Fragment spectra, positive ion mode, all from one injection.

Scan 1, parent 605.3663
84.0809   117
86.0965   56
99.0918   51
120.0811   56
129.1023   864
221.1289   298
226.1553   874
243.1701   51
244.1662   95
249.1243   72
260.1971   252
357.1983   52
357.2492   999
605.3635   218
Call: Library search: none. Tentative formulas, best first: C30H49N6O7+, score 0.14. By mass alone: 129.1023 C6H13N2O+, 120.0811 C8H10N+, 99.0918 C5H11N2+, 86.0965 C5H12N+, 84.0809 C5H10N+. It comes off at 4.0 min.

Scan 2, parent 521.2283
84.0442   412 = C4H6NO+
86.0961   999 = C5H12N+
104.0525   296 = C4H10NS+
132.1018   532 = C6H14NO2+
133.0316   248 = C5H9O2S+
150.0583   837 = C5H12NO2S+
198.1123   551 = C10H16NO3+
216.0694   426 = C9H14NO3S+
241.0822   415 = C10H13N2O5+
296.1250   292
326.1717   483 = C15H24N3O5+
372.1772   333 = C16H26N3O7+
390.1340   252
503.2186   292 = C21H35N4O8S+ (H2O lost)
Call: Likely formula C21H36N4O9S ([M+H]+, ion C21H37N4O9S+). This scan alone may not settle the call. It comes off at 4.0 min.

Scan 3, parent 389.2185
70.0648   157 = C4H8N+
72.0806   228 = C4H10N+
84.0809   108 = C5H10N+
86.0962   999 = C5H12N+
130.0650   320 = C9H8N+
132.0805   134 = C9H10N+
143.1184   142 = C7H15N2O+
159.0916   847 = C10H11N2+
170.0605   420 = C11H8NO+
173.1288   431 = C8H17N2O2+
187.0870   130 = C11H11N2O+
200.1437   240 = C14H18N+
255.1494   388 = C16H19N2O+
272.1768   384 = C18H24O2+•
Call: [M+H]+ of C20H28N4O4; a weak lead is CCC(C)C(NC(=O)C(N)Cc1c[nH]c2ccccc12)C(=O)NC(C)C(=O)O or something close to it. It comes off at 4.0 min.

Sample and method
Organism: Amycolatopsis japonicum
Mass spectrometer: Orbitrap ID-X
Preparation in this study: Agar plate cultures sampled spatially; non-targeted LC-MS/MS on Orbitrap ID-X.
Setting: agar plate
Data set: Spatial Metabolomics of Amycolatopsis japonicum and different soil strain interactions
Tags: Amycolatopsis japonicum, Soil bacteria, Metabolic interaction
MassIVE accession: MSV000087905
